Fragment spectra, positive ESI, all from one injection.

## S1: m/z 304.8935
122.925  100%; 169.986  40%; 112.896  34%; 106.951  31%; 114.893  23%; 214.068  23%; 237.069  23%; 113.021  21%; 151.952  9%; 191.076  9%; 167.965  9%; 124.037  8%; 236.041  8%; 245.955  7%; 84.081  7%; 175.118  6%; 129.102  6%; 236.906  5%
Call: Reads as inorganic or metal-containing ion. It comes off at 0.2 min.

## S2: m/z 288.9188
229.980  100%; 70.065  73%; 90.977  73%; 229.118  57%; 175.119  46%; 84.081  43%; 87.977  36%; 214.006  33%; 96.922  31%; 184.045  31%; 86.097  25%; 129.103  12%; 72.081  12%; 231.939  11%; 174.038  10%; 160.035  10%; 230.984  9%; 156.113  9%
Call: Reads as inorganic or metal-containing ion. A better scan would help confirm this. It comes off at 0.3 min.

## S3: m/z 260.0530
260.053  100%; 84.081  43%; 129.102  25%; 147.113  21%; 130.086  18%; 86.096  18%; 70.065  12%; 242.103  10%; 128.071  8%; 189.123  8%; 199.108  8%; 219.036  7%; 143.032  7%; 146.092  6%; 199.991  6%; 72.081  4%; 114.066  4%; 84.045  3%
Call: Tentative composition C11H11NNaO5+. This ion alone may not settle the call. It comes off at 0.3 min.

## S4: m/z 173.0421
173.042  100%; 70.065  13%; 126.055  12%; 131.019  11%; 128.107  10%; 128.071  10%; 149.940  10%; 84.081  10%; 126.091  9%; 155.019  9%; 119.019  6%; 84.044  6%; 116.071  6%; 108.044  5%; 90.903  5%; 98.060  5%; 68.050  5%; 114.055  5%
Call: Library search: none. No confident formula. Fragments with one fitting formula: 68.050 C4H6N+. It comes off at 0.3 min.

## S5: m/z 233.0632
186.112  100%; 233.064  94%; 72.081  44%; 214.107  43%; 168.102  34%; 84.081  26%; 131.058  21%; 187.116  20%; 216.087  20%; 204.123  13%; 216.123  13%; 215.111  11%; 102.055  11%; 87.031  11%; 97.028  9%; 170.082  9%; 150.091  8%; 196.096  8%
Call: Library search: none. No confident formula. Fragments with one fitting formula: 102.055 C4H8NO2+, 97.028 C5H5O2+. It comes off at 0.3 min.

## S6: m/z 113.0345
113.034  100% [C4H5N2O2+ (precursor)]; 70.029  37% [C3H4NO+ (loss of HNCO)]; 96.008  22% [C4H2NO2+ (loss of NH3)]; 72.937  19%; 70.065  19%; 95.060  11%; 90.948  6%; 95.024  3% [C4H3N2O+ (loss of H2O)]; 100.024  2%; 68.050  2%; 86.071  2%; 84.081  2%; 86.060  1%
Call: Likely Uracil, O=c1cc[nH]c(=O)[nH]1 (C4H4N2O2, [M+H]+). It comes off at 0.3 min.
Chance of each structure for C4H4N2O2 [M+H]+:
- Uracil, O=c1cc[nH]c(=O)[nH]1 (0.79)
- something else (0.21)

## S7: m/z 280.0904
221.019  100% [C5H11NaO6P+ (loss of C3H9N)]; 262.128  95%; 84.081  88% [C5H10N+]; 130.086  86% [C6H12NO2+]; 104.107  74% [C5H14NO+]; 128.071  58% [C6H10NO2+]; 244.118  37%; 280.092  36% [C8H20NNaO6P+ (precursor)]; 225.123  28%; 70.065  26% [C4H8N+]; 81.034  23% [C5H5O+]; 216.123  20%; 86.097  20% [C5H12N+]; 97.029  19% [C5H5O2+]; 134.032  18%; 180.065  16%; 118.086  16% [C5H12NO2+]; 196.097  15%
Call: [M+Na]+ of C8H20NO6P; a weak lead is Glycero-3-phosphocholine, C[N+](C)(C)CCOP(=O)([O-])OCC(O)CO or something close to it. It comes off at 0.3 min.
Chance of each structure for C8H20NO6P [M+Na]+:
- Glycero-3-phosphocholine, C[N+](C)(C)CCOP(=O)([O-])OCC(O)CO (0.16)
- something else (0.84)

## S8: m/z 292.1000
226.071  100% [C10H12NO5+ (loss of CH6O3)]; 97.028  82% [C5H5O2+]; 274.092  72% [C11H16NO7+ (loss of H2O)]; 148.060  68% [C5H10NO4+]; 292.103  63% [C11H18NO8+ (precursor)]; 84.081  57% [C5H10N+]; 84.045  56% [C4H6NO+]; 130.050  51% [C5H8NO3+]; 208.061  35% [C10H10NO4+ (loss of CH8O4)]; 246.098  35% [C10H16NO6+ (loss of CH2O2)]; 114.055  34% [C5H8NO2+]; 130.086  33% [C6H12NO2+]; 142.050  32% [C6H8NO3+]; 160.061  31% [C6H10NO4+]; 85.029  25% [C4H5O2+]; 102.055  24% [C4H8NO2+]; 128.071  23% [C6H10NO2+]; 69.034  23% [C4H5O+]
Call: Tentative composition C11H18NO8+. It comes off at 0.3 min.

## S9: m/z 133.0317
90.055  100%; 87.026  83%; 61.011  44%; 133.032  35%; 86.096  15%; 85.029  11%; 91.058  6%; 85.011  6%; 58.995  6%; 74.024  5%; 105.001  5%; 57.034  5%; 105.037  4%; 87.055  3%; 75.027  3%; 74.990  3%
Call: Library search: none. No confident formula. Precursor loses CH2O2 to 87.026, CH4S to 85.029. Fragments with one fitting formula: 85.029 C4H5O2+. It comes off at 0.3 min.

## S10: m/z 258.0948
258.095  100% [C9H17NNaO6+ (precursor)]; 104.107  14% [C5H14NO+]; 212.128  11%; 97.028  8% [C5H5O2+]; 210.113  6%; 112.039  5% [C5H6NO2+]; 164.107  5%; 143.058  5%; 86.097  5% [C5H12N+]; 84.081  2% [C5H10N+]; 81.034  2% [C5H5O+]; 96.045  2% [C5H6NO+]; 70.065  2% [C4H8N+]; 84.044  2% [C4H6NO+]; 125.000  1%; 168.102  1%; 194.117  1%; 69.070  1% [C5H9+]
Call: Tentative composition C9H17NNaO6+. This ion alone may not settle the call. It comes off at 0.4 min.

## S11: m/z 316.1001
316.100  100% [C11H19NNaO8+ (precursor)]; 196.094  35% [C8H15NNaO3+]; 226.069  29% [C8H13NNaO5+ (loss of C3H6O3)]; 143.032  26% [C4H8NaO4+]; 244.079  20% [C8H15NNaO6+ (loss of C3H4O2)]; 159.028  18% [C6H7O5+]; 236.126  11%; 201.060  9% [C5H13O8+]; 70.065  8% [C4H8N+]; 113.021  8% [C3H6NaO3+]; 154.084  7% [C6H13NNaO2+]; 208.057  7% [C8H11NNaO4+]; 84.081  7% [C5H10N+]; 280.115  6%; 202.068  6% [C6H13NNaO5+]; 129.102  5%; 298.126  5%; 298.089  5% [C11H17NNaO7+ (loss of H2O)]
Call: Tentatively N-Acetylmuramic Acid, CC(=O)NC1C(O)OC(CO)C(O)C1OC(C)C(=O)O (C11H19NO8, [M+Na]+). Likely class: Organooxygen compounds. It comes off at 0.4 min.
Chance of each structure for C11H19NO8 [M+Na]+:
- N-Acetylmuramic Acid, CC(=O)NC1C(O)OC(CO)C(O)C1OC(C)C(=O)O (0.72)
- something else (0.28)

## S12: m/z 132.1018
86.096  100% [C5H12N+ (loss of CH2O2)]; 90.055  43% [C3H8NO2+ (loss of C3H6)]; 72.937  6%; 87.026  6%; 87.100  4%; 113.964  3%; 61.011  3%
Call: [M+H]+ of C6H13NO2; a weak lead is Leucine, CC(C)CC(N)C(=O)O or something close to it. It comes off at 0.4 min.
Chance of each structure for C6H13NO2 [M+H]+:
- Leucine, CC(C)CC(N)C(=O)O (0.55)
- Isoleucine, CCC(C)C(N)C(=O)O (0.06)
- something else (0.39)

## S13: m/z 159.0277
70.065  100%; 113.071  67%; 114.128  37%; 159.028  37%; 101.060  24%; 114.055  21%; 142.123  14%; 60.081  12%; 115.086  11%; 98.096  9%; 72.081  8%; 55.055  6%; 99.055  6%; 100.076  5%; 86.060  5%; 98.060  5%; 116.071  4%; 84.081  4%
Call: Tentative composition C5H4N4NaO+. May be an in-source fragment. Much of the strong signal is not assigned to this ion. It comes off at 0.4 min.

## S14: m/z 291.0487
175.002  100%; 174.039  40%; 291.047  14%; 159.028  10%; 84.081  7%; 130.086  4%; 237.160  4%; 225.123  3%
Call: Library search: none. Tentative formulas, best first: C8H12N4O6P+ (score 0.26, explains 75%). Fragments with one fitting formula: 84.081 C5H10N+. It comes off at 0.4 min.

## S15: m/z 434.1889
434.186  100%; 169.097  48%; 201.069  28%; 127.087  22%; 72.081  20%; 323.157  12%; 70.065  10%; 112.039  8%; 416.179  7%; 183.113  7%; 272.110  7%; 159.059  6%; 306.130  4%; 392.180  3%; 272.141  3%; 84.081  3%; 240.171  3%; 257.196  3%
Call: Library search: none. Tentative formulas, best first: C25H28N3O2S+ (score 0.62, explains 91%); C19H29N3NaO7+ (score 0.28, explains 90%). Top candidate: [M+H]+ of C25H27N3O2S. Under C25H28N3O2S+: assigned ions: 416.179 C25H26N3OS+, 323.157 C20H23N2S+, 306.130 C20H20NS+, 272.110 C16H18NOS+, 183.113 C9H15N2O2+, 169.097 C8H13N2O2+, 159.059 C6H11N2OS+, 127.087 C6H11N2O+, 112.039 C5H6NO2+, 84.081 C5H10N+, 72.081 C4H10N+, 70.065 C4H8N+. Precursor loses H2O to 416.179. It comes off at 0.4 min.

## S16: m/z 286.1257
286.126  100% [C11H21NNaO6+ (precursor)]; 196.094  65% [C8H15NNaO3+ (loss of C3H6O3)]; 113.021  25% [C3H6NaO3+]; 154.084  25% [C6H13NNaO2+]; 171.051  24%; 70.065  24% [C4H8N+]; 84.081  13% [C5H10N+]; 206.115  12% [C10H17NNaO2+ (loss of CH4O4)]; 169.133  11%; 172.058  10% [C5H11NNaO4+]; 226.105  5% [C9H17NNaO4+ (loss of C2H4O2)]; 250.106  5%; 72.081  4% [C4H10N+]; 268.114  4%; 143.032  4% [C4H8NaO4+]; 154.073  4%; 187.108  3%; 197.098  3%
Call: C11H21NNaO6+; most likely C11H21NO6 as [M+Na]+. No structure assigned. Likely class: Carboxylic acids and derivatives. It comes off at 0.4 min.

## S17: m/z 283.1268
283.127  100% [C11H20N2NaO5+ (precursor)]; 70.065  23% [C4H8N+]; 74.060  19% [C3H8NO+]; 182.081  8% [C9H12NO3+]; 84.081  8% [C5H10N+]; 150.077  6% [C5H12NO4+]; 137.046  6% [C7H7NO2+•]; 136.075  6% [C8H10NO+]; 251.078  5%; 238.842  4%; 121.065  4% [C8H9O+]; 72.081  4% [C4H10N+]; 84.044  3% [C4H6NO+]
Call: Tentative composition C11H20N2NaO5+. This ion alone may not settle the call. It comes off at 0.4 min.

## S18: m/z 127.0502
127.050  100% [C5H7N2O2+ (precursor)]; 84.045  57% [C4H6NO+ (loss of HNCO)]; 110.024  25% [C5H4NO2+ (loss of NH3)]; 100.024  9%; 109.040  8% [C5H5N2O+ (loss of H2O)]; 105.003  8%; 82.065  8%; 109.028  7%; 85.048  6%; 81.034  6%; 69.034  5% [C4H5O+ (loss of CH2N2O)]; 56.050  5% [C3H6N+ (loss of C2HNO2)]; 82.029  3% [C4H4NO+ (loss of CH3NO)]; 84.960  3%; 86.993  3%; 118.035  3%; 98.060  3%; 84.081  3%
Call: Likely Thymine, Cc1cnc(O)nc1O (C5H6N2O2, [M+H]+). Likely class: Diazines. It comes off at 0.4 min.
Chance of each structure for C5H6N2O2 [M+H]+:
- Thymine, Cc1cnc(O)nc1O (0.86)
- something else (0.14)

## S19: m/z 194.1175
194.118  100% [C11H16NO2+ (precursor)]; 135.044  64% [C8H7O2+ (loss of C3H9N)]; 58.066  23% [C3H8N+]; 153.041  10%; 166.072  4%; 136.048  4%; 107.049  4% [C7H7O+ (loss of C4H9NO)]; 125.071  4%; 136.076  2%; 56.965  2%
Call: Tentatively (4-carboxyphenyl)methyl-trimethylazanium, C[N+](C)(C)Cc1ccc(C(=O)O)cc1 (C11H16NO2, [M]+). It comes off at 0.4 min.
Chance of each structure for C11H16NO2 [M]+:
- (4-carboxyphenyl)methyl-trimethylazanium, C[N+](C)(C)Cc1ccc(C(=O)O)cc1 (0.55)
- (3-carboxyphenyl)methyl-trimethylazanium, C[N+](C)(C)Cc1cccc(C(=O)O)c1 (0.06)
- something else (0.39)

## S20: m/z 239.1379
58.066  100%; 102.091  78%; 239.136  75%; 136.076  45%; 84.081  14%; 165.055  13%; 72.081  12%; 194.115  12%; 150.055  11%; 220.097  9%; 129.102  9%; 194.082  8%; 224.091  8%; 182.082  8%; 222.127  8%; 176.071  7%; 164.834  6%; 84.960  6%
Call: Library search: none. No confident formula. Fragments with one fitting formula: 136.076 C8H10NO+, 129.102 C6H13N2O+, 102.091 C5H12NO+, 84.081 C5H10N+, 72.081 C4H10N+, 58.066 C3H8N+. Possible markers: 136.076 (tyrosine immonium). It comes off at 0.5 min.

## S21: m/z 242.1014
226.069  100%; 70.066  92% [C4H8N+]; 84.081  77% [C5H10N+]; 100.076  40% [C5H10NO+]; 86.096  21% [C5H12N+]; 186.113  13% [C9H16NO3+ (loss of C2O2)]; 158.093  13%; 128.071  13% [C6H10NO2+]; 175.119  12%; 147.113  12%; 129.102  11%; 116.071  11% [C5H10NO2+]; 128.107  10% [C7H14NO+]; 130.086  10% [C6H12NO2+]; 97.029  9% [C5H5O2+]; 84.045  8% [C4H6NO+]; 101.060  8% [C5H9O2+]; 185.129  8%
Call: Tentative composition C11H16NO5+. A better scan would help confirm this. It comes off at 0.5 min.

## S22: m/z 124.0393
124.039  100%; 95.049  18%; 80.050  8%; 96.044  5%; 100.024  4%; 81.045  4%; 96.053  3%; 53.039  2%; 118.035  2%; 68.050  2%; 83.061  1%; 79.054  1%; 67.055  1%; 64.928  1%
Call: The ion is C6H6NO2+. It comes off at 0.5 min.

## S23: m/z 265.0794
149.032  100% [C5H6N2NaO2+]; 265.079  95% [C10H14N2NaO5+ (precursor)]; 200.128  30%; 150.077  27%; 228.124  14%; 246.133  12%; 120.081  11% [C8H10N+]; 86.096  10% [C5H12N+]; 84.081  7% [C5H10N+]; 176.016  7%; 139.037  6% [C5H8NaO3+]; 238.016  6%; 182.118  5%; 70.065  4% [C4H8N+]; 131.058  4% [C6H8N2Na+]; 218.139  4%
Call: Tentatively Thymidine, Cc1cn(C2CC(O)C(CO)O2)c(=O)[nH]c1=O (C10H14N2O5, [M+Na]+). Likely class: Pyrimidine nucleosides. It comes off at 0.5 min.
Chance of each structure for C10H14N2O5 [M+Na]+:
- Thymidine, Cc1cn(C2CC(O)C(CO)O2)c(=O)[nH]c1=O (0.67)
- CC=C1C(=O)NC(=O)N1C1CC(O)C(CO)O1 (0.04)
- CC(=O)C1=NC(=O)N(C2CC(O)C(CO)O2)C1 (0.04)
- something else (0.25)

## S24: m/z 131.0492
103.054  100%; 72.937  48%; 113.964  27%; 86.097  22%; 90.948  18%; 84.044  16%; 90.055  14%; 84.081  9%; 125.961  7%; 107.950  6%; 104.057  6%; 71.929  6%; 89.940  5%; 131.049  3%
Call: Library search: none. No confident formula. Precursor loses CO to 103.054. Fragments with one fitting formula: 103.054 C8H7+, 84.081 C5H10N+. It comes off at 0.5 min.

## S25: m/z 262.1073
216.123  100%; 84.081  91% [C5H10N+]; 130.086  71% [C6H12NO2+]; 262.107  56% [C14H16NO4+ (precursor)]; 130.065  33% [C9H8N+]; 91.054  31% [C7H7+]; 216.102  26% [C13H14NO2+ (loss of CH2O2)]; 102.091  25%; 156.081  23% [C11H10N+]; 198.091  22% [C13H12NO+ (loss of CH2O2 + H2O)]; 86.097  16%; 201.063  16%; 120.081  14% [C8H10N+]; 87.044  9% [C4H7O2+]; 72.081  9% [C4H10N+]; 112.076  7% [C6H10NO+]; 97.028  7% [C5H5O2+]; 114.055  7% [C5H8NO2+]
Call: The ion is C14H16NO4+. It comes off at 0.5 min.

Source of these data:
Organism: Rattus norvegicus
Mass spectrometer: Q Exactive
This injection: setting: site NY; extract: 50% MeOH; material: cecum; method: C18 reverse phase, positive mode, Q Exactive
Dataset: CMI - SEED - Cecum Metabolomics
